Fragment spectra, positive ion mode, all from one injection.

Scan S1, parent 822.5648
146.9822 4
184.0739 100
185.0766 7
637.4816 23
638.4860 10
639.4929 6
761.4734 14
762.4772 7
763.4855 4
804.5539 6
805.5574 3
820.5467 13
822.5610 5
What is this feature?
Fragment formulas: 804.5539 C46H79NO8P+, 637.4816 C34H70O8P+. A weak lead: PC 38:6;O, C46H80NO9P, [M+H]+. Estimated probability 0.55. Observed at 9.6 min.

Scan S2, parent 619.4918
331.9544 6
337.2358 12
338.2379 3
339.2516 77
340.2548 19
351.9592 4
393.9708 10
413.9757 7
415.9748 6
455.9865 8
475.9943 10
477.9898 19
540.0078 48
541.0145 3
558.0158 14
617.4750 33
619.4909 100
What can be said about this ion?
Best ion formula, uncertain: C36H68NaO6+. Another ion of the same compound would help confirm this. Observed at 9.8 min.

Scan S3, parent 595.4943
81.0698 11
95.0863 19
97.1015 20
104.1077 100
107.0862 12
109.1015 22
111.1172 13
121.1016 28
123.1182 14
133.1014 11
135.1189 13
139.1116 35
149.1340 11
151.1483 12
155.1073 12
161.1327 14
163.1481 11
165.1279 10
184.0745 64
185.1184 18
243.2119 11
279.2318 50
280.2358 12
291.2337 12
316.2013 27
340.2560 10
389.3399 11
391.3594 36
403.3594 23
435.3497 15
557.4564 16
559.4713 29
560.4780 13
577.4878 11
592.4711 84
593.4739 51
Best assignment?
Small ions: 121.1016 C9H13+, 109.1015 C8H13+, 104.1077 C5H14NO+, 97.1015 C7H13+, 95.0863 C7H11+. Often a marker: 104.1077 (choline); isomers are possible. Observed at 9.4 min.

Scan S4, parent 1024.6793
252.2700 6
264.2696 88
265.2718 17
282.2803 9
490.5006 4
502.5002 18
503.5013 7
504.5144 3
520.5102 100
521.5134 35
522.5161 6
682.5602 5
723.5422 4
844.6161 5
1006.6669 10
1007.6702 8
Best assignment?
Assigned ions: 502.5002 C34H64NO+, 264.2696 C18H34N+. The ion is C52H98NO18+. Some main peaks are unassigned, so the spectrum may be mixed. Observed at 9.8 min.

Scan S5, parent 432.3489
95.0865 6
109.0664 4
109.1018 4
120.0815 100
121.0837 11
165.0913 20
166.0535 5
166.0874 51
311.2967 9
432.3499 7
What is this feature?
Fragments: 166.0874 C9H12NO2+, 165.0913 C10H13O2+, 120.0815 C8H10N+. Likely N-Stearoyl phenylalanine, CCCCCCCCCCCCCCCCCC(=O)NC(Cc1ccccc1)C(=O)O or a close isomer (C27H45NO3, [M+H]+). Estimated probability 0.79. Observed at 9.4 min.
Structure candidates for C27H45NO3 [M+H]+, most likely first: N-Stearoyl phenylalanine, CCCCCCCCCCCCCCCCCC(=O)NC(Cc1ccccc1)C(=O)O (79%); not listed (21%)

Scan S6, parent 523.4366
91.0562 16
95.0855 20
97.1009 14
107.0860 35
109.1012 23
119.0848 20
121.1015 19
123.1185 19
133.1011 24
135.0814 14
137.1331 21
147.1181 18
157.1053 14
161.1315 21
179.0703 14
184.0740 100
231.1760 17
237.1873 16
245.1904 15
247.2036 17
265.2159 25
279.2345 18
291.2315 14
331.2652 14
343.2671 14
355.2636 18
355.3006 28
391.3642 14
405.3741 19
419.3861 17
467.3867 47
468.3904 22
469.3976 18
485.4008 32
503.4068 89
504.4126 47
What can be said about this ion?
Small ions: 137.1331 C10H17+, 133.1011 C10H13+, 109.1012 C8H13+, 107.0860 C8H11+, 95.0855 C7H11+. Observed at 9.4 min.

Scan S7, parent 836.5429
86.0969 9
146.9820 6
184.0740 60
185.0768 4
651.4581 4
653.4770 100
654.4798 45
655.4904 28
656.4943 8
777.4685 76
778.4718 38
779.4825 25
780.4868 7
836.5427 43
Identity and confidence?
Ion C44H80NNaO10P+, likely [M+Na]+ of C44H80NO10P; structure open. Estimated probability 0.89. Observed at 9.2 min.

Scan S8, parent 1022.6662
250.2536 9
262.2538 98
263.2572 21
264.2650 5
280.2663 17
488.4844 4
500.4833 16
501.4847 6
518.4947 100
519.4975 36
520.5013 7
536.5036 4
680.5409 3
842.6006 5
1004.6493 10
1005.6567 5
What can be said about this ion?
Main product ions: 518.4947 C34H64NO2+, 500.4833 C34H62NO+, 262.2538 C18H32N+. Ion C52H96NO18+, likely [M+H]+ of C52H95NO18; structure open. Estimated probability 0.93. Observed at 9.3 min.
Structure candidates for C52H95NO18 [M+H]+, most likely first: CCCCCCCCCC=CCCC=CC(O)C(COC1OC(CO)C(OC2OC(CO)C(OC3OC(CO)C(O)C(O)C3O)C(O)C2O)C(O)C1O)NC(=O)CCCCCCCCCCCCCCC (10%); not listed (90%)

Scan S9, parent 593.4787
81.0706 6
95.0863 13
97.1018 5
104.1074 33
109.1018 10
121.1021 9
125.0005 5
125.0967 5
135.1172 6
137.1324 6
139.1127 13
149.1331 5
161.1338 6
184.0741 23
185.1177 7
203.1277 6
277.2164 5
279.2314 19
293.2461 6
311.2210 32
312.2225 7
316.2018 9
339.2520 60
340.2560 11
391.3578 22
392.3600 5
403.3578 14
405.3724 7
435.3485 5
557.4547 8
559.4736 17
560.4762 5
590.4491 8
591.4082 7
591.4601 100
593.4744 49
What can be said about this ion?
Small ions: 139.1127 C9H15O+, 121.1021 C9H13+, 109.1018 C8H13+, 104.1074 C5H14NO+, 95.0863 C7H11+. Often a marker: 104.1074 (choline); isomers are possible. Observed at 9.5 min.

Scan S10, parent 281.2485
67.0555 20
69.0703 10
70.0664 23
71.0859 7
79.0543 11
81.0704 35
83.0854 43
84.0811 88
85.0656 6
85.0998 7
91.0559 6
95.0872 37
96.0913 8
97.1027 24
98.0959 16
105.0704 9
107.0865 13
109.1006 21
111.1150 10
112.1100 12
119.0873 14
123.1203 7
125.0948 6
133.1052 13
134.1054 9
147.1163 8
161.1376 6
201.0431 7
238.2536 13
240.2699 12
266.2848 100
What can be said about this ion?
Small ions: 83.0854 C6H11+, 81.0704 C6H9+, 79.0543 C6H7+, 71.0859 C5H11+, 69.0703 C5H9+. Observed at 9.8 min.

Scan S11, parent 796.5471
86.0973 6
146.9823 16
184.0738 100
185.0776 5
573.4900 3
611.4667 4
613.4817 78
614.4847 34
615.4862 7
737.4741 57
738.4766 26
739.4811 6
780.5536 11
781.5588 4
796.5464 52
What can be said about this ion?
Mass differences fit C3H9N to 737.4741. Fragments: 737.4741 C39H71NaO9P+, 146.9823 C2H5NaO4P+, 86.0973 C5H12N+. Best ion formula, uncertain: C42H80NNaO9P+. Estimated probability 0.64. Observed at 9.5 min.

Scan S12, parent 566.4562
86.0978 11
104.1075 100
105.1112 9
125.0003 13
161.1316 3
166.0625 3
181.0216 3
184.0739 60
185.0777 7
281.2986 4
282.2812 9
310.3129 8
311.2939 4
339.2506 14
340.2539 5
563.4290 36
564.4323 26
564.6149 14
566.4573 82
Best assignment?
Main product ions: 125.0003 C2H6O4P+, 104.1075 C5H14NO+. Likely the lipid PC O-22:0 (C30H64NO6P, [M+H]+). Estimated probability 0.72. Observed at 9.3 min.

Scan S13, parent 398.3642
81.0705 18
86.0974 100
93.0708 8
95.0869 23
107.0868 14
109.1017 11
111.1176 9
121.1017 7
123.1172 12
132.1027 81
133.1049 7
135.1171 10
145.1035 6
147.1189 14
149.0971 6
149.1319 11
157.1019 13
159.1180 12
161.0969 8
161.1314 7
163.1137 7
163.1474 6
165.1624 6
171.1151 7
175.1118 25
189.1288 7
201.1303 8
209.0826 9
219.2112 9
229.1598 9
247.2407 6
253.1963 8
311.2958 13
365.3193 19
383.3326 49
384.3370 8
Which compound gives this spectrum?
Main product ions: 132.1027 C6H14NO2+, 86.0974 C5H12N+. Likely 4-methyl-2-(octadecanoylamino)pentanoic acid, CCCCCCCCCCCCCCCCCC(=O)NC(CC(C)C)C(=O)O or a close isomer (C24H47NO3, [M+H]+). Class: Carboxylic acids and derivatives. Estimated probability 0.74. Observed at 9.4 min.
Structure candidates for C24H47NO3 [M+H]+, most likely first: 4-methyl-2-(octadecanoylamino)pentanoic acid, CCCCCCCCCCCCCCCCCC(=O)NC(CC(C)C)C(=O)O (34%); not listed (66%)

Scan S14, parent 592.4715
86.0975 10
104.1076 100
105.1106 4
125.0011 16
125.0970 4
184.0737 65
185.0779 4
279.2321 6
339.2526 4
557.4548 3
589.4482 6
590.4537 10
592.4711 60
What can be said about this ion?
Main product ions: 279.2321 C18H31O2+, 125.0970 C8H13O+, 125.0011 C2H6O4P+, 104.1076 C5H14NO+, 86.0975 C5H12N+. Likely the lipid LPC O-24:1 (C32H66NO6P, [M+H]+). Estimated probability 0.90. Observed at 9.4 min.

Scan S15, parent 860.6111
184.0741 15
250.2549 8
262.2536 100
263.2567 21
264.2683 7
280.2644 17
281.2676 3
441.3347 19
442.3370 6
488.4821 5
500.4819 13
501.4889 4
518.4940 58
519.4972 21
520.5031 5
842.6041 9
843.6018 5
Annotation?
Assigned ions: 842.6041 C46H84NO12+, 518.4940 C34H64NO2+, 501.4889 C31H65O4+, 280.2644 C18H34NO+, 262.2536 C18H32N+. A weak lead: Hex2Cer 34:2;O2, C46H85NO13, [M+H]+. Estimated probability 0.76. Observed at 9.6 min.

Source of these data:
Sample origin: Homo sapiens
Acquired on: maXis
Preparation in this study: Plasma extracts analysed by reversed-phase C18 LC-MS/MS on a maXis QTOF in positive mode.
Material: blood plasma
Method: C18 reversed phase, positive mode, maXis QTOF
Title: ONR - Human-Plasma - QTOF
Repository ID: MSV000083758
